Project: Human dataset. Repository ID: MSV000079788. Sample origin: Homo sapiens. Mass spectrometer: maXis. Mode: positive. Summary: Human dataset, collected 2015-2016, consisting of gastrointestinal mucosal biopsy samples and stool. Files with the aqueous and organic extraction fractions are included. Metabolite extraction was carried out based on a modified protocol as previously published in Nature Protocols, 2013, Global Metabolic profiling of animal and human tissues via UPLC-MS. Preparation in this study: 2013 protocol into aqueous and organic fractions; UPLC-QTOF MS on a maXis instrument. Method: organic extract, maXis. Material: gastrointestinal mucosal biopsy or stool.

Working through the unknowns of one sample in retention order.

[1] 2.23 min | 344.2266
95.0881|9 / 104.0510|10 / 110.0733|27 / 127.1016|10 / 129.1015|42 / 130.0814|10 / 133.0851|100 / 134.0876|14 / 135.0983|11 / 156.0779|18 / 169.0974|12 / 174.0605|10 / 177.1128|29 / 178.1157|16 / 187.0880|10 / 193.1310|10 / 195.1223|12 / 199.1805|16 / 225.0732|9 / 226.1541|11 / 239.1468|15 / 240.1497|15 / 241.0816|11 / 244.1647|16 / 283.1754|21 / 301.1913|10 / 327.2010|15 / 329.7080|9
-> [M+NH4]+ of C14H30O8; best candidate, uncertain: heptaethylene glycol, OCCOCCOCCOCCOCCOCCOCCO.

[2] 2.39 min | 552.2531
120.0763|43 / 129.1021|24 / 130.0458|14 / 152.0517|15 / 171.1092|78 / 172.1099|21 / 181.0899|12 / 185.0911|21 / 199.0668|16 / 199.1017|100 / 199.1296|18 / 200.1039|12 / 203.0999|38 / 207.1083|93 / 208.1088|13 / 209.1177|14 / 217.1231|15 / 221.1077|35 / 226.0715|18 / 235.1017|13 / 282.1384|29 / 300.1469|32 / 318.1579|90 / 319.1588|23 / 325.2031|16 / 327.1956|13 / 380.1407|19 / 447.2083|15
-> Small ions: 129.1021 C6H13N2O+. No confident formula. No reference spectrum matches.

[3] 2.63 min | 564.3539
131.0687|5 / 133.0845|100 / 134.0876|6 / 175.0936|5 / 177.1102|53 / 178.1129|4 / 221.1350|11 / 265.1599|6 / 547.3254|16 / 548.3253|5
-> Likely dodecaethylene glycol, OCCOCCOCCOCCOCCOCCOCCOCCOCCOCCOCCOCCO (C24H50O13, [M+NH4]+). A better scan would help confirm this.
Peaks: 548.3253 C23H50NO13+ loss of CH4 | 133.0845 C6H13O3+
Candidates for C24H50O13 [M+NH4]+, with the chance of each: dodecaethylene glycol, OCCOCCOCCOCCOCCOCCOCCOCCOCCOCCOCCOCCO (0.74) | COC(COCCOCCOCCOCCOCCOCCOCCOCCOCCOCCO)OC (0.03) | OCCOCCOCCOCCOCCOCCCCOCCOCCOCCOCCOCCOO (0.03) | not listed (0.20)
